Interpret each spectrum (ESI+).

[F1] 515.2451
105.0682 12 C8H9+
107.0874 13
122.0705 12
133.1010 45 C10H13+
137.0960 44 C9H13O+
151.0364 13 C8H7O3+
163.0604 11 C6H11O5+
191.1398 100 C13H19O+
192.1474 21
209.1548 31 C13H21O2+
268.1262 10
271.0765 10
305.1381 11 C17H21O5+
307.0981 17 C12H19O9+
353.1907 10 C19H29O6+
497.2435 12
513.2306 12
515.2460 15 C25H39O11+ (precursor)
Call: Best ion formula, uncertain: C25H39O11+. Estimated probability 0.76. Elutes at 3.3 min.

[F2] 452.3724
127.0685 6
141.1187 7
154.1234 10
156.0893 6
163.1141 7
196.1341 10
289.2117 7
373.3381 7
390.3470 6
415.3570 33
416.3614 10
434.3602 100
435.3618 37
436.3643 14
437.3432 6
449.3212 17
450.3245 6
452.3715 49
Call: Best ion formula, uncertain: C27H50NO4+. Elutes at 8.3 min.

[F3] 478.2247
107.0488 49 C7H7O+
115.0383 42 C5H7O3+
133.0477 100 C5H9O4+
149.0603 22 C9H9O2+
149.0947 36 C10H13O+
150.0729 29
163.0621 19
167.1046 23 C10H15O2+
191.1044 36 C12H15O2+
215.1044 28 C14H15O2+
233.1165 37 C14H17O3+
241.0678 21 C11H13O6+
245.1155 32 C15H17O3+
259.0782 28 C11H15O7+
263.1272 49
275.1252 35
295.1033 41 C11H19O9+
329.1591 24 C16H25O7+
Call: Likely CC(CCc1ccc(O)cc1)OC1OC(COC2OCC(O)(CO)C2O)C(O)C(O)C1O or a close isomer (C21H32O11, [M+NH4]+). Likely class: Fatty Acyls. Estimated probability 0.83. Elutes at 2.5 min.
Possible structures for C21H32O11 [M+NH4]+ (probability): CC(CCc1ccc(O)cc1)OC1OC(COC2OCC(O)(CO)C2O)C(O)C(O)C1O 39% | CC(CCc1ccc(O)cc1)OC1OC(COC2OC(CO)C(O)C2O)C(O)C(O)C1O 4% | CC(CCc1ccc(O)cc1)OC1OC(COC2OCC(O)C(O)C2O)C(O)C(O)C1O 3% | other 54%

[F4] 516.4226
111.0800 7 C7H11O+
133.1029 10
187.1306 9 C10H19O3+
218.1466 6
231.1977 7
243.1571 49 C13H23O4+
244.1599 13
246.1416 6
313.2710 59 C19H37O3+
314.2772 12
315.2917 7
342.3095 11
355.2885 10
378.1921 6
393.2477 7
481.3863 100 C29H53O5+ loss of H2O + NH3
482.3892 38
483.3584 8
Call: Best ion formula, uncertain: C29H58NO6+. This scan alone may not settle the call. Estimated probability 0.76. Elutes at 8.4 min.

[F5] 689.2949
117.0708 4 C9H9+
121.0626 4
125.0885 4
131.0836 5
145.0606 4 C8H10NaO+
155.0695 4 C8H11O3+
156.0721 3
227.1448 4
247.1375 3
275.1712 3
295.2249 5
343.1587 4 C13H27O10+
345.2030 3
349.2016 4 C20H29O5+
351.2105 3
363.1767 3
533.9939 3
689.2968 100 C30H50NaO16+ (precursor)
Call: C30H50NaO16+; most likely C30H50O16 as [M+Na]+. No structure assigned. Likely class: Carboxylic acids and derivatives. Another ion of the same compound would help confirm this. Estimated probability 0.85. Elutes at 4.1 min.

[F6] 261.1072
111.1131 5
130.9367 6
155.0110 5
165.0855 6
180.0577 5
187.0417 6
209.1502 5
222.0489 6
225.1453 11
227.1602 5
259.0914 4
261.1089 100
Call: Best ion formula, uncertain: C13H18NaO4+. Another ion of the same compound would help confirm this. Elutes at 0.0 min.

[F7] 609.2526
133.0483 15 C5H9O4+
223.0754 32 C15H11O2+
233.0914 30
237.0896 23 C16H13O2+
238.0953 20
267.1535 41
279.1367 35 C19H19O2+
297.1477 100 C19H21O3+
298.1537 22
303.1353 21 C21H19O2+
315.1598 36
321.1457 19 C21H21O3+
322.1522 15
345.1529 15 C16H25O8+
351.1756 22 C19H27O6+
365.1315 28
366.1328 16
467.1617 15
Call: C30H41O13+; most likely C30H40O13 as [M+H]+. No structure assigned. This scan alone may not settle the call. Estimated probability 0.91. Elutes at 3.1 min.

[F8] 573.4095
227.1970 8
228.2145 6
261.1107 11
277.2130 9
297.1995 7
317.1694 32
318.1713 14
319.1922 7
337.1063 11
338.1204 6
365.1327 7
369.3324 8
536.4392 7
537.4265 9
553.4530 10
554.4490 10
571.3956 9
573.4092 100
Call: Composition C33H58NaO6+; not identified further. Another ion of the same compound would help confirm this. Elutes at 8.9 min.

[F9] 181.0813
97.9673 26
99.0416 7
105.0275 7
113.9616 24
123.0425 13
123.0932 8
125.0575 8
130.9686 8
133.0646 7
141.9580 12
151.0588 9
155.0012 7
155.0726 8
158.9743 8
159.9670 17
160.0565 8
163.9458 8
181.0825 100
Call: Best ion formula, uncertain: C8H14NaO3+. Another ion of the same compound would help confirm this. Elutes at 1.6 min.

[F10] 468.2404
111.0424 14 C6H7O2+
155.0681 16 C8H11O3+
163.0737 7 C10H11O2+
173.0805 27 C8H13O4+
217.1068 100 C10H17O5+
218.1075 19
235.1164 35 C10H19O6+
261.1316 12 C12H21O6+
323.1695 26 C14H27O8+
324.1772 6 C17H26NO5+
327.1393 6
345.1528 7
389.1790 10 C18H29O9+ loss of C2H9NO2
433.2063 71 C20H33O10+ loss of H2O + NH3
434.2078 22
435.2094 6
449.2379 7
451.2128 18 C20H35O11+ loss of NH3
Call: C20H38NO11+; most likely C20H34O11 as [M+NH4]+. No structure assigned. Likely class: Carboxylic acids and derivatives. Estimated probability 0.87. Elutes at 3.4 min.
Possible structures for C20H34O11 [M+NH4]+ (probability): O=C(O)CCCCC(=O)OCCOCCOC(=O)CCCCC(=O)OCCOCCO (in silico) 11% | other 89%

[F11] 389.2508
107.0864 5 C8H11+
125.0939 12 C8H13O+
127.1082 6
171.1009 9 C9H15O3+
173.1269 6
201.1482 23 C11H21O3+
202.1491 7
221.1256 5
227.1262 31 C12H19O4+
228.1286 15
245.1377 23 C12H21O5+
246.1396 8
261.2221 7 C18H29O+
262.2196 8
305.1145 4
341.1302 5
371.2404 100 C20H35O6+ loss of H2O
372.2451 23
Call: Best ion formula, uncertain: C20H37O7+. Elutes at 5.5 min.

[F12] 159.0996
97.0633 30 C6H9O+ loss of C2H6O2
97.8560 6
98.0665 5
98.9624 5
105.0662 6
106.9905 5
111.0801 6 C7H11O+ loss of CH4O2
113.9662 6
116.9742 7
123.0807 11 C8H11O+ loss of 2 H2O
131.0551 6
132.0036 6
139.0553 8
139.0715 6
141.0898 100 C8H13O2+ loss of H2O
142.0930 5
142.9981 6
157.0848 13
Call: Best ion formula, uncertain: C8H15O3+. This scan alone may not settle the call. Estimated probability 0.54. Elutes at 1.6 min.

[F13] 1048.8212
109.1031 3
119.0854 4 C9H11+
121.1007 2
149.1322 2
261.1519 2
308.1525 2
309.2785 100 C20H37O2+
310.2815 15
311.2870 4
332.1314 3
365.1366 3
792.6008 6
1000.4117 2
1012.6926 3
1045.7544 3
1046.6804 3
1046.7777 4
1048.8247 47 C58H114NO14+ (precursor)
Call: Best ion formula, uncertain: C58H114NO14+. Estimated probability 0.67. Elutes at 9.8 min.
Possible structures for C58H110O14 [M+NH4]+ (probability): CCCCCCCCC=CCCCCCCCC(=O)OCCOCCOCCOCCOCCOCCOCCOCCOCCOCCOCCOC(=O)CCCCCCCC=CCCCCCCCC (in silico) 20% | other 80%

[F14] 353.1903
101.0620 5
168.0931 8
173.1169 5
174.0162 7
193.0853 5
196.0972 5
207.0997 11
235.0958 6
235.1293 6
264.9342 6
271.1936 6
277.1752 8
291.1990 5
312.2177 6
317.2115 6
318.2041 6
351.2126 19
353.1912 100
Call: Best ion formula, uncertain: C17H30NaO6+. Another ion of the same compound would help confirm this. Elutes at 4.7 min.

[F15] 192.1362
91.0540 10 C7H7+
117.0891 5
119.0484 49 C8H7O+ loss of C4H11N
120.0527 5
122.0586 5 C7H8NO+ loss of C5H10
124.0390 4
131.0834 6 C10H11+ loss of C2H7NO
133.0976 7
135.1145 10 C10H15+ loss of C2H3NO
136.0405 6
146.0982 6
152.0549 5
154.0767 6
161.0552 5
174.9720 5
175.1509 6
181.0809 6
192.1373 100 C12H18NO+ (precursor)
Call: Composition C12H18NO+; not identified further. This scan alone may not settle the call. Estimated probability 0.90. Elutes at 4.2 min.

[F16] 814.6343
155.1324 10
167.1048 10 C10H15O2+
189.1250 14 C13H17O+
278.2497 20
279.2645 11 C19H35O+
337.1010 18
351.1987 12 C16H31O8+
365.1346 19
547.4663 12 C35H63O4+
634.5814 11 C44H76NO+
635.5865 12 C41H79O4+
652.5872 100 C40H78NO5+
653.5911 34
655.6052 12
761.5623 10
812.5690 10
812.6343 13
814.6443 18 C46H88NO10+ (precursor)
Call: A weak lead: HexCer 40:2;O4, C46H87NO10, [M+H]+. Estimated probability 0.58. Elutes at 9.1 min.

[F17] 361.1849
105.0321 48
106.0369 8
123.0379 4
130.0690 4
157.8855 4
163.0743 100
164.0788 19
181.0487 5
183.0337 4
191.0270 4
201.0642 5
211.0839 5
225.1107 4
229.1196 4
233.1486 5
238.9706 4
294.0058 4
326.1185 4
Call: Best ion formula, uncertain: C20H26NO5+. What was isolated is the M+1 isotope of that ion. Estimated probability 0.56. Elutes at 0.9 min.

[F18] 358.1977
105.0323 40 C7H5O+
137.0557 5
163.0744 100 C10H11O2+
164.0811 11
165.1239 5
169.1230 5 C10H17O2+
177.0928 6
179.1758 6
201.0390 6
203.0369 5
211.1707 6
227.0570 5
239.1164 6
279.2311 9
281.1513 7 C19H21O2+ loss of C2H7NO2
296.2866 7
313.1352 9
329.1885 5
Call: Best ion formula, uncertain: C21H28NO4+. This scan alone may not settle the call. Estimated probability 0.88. Elutes at 5.7 min.

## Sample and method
Organism: Homo sapiens
Mass spectrometer: maXis
Preparation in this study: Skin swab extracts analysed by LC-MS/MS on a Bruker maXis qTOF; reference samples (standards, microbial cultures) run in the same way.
Sample: material: skin swab
Dataset: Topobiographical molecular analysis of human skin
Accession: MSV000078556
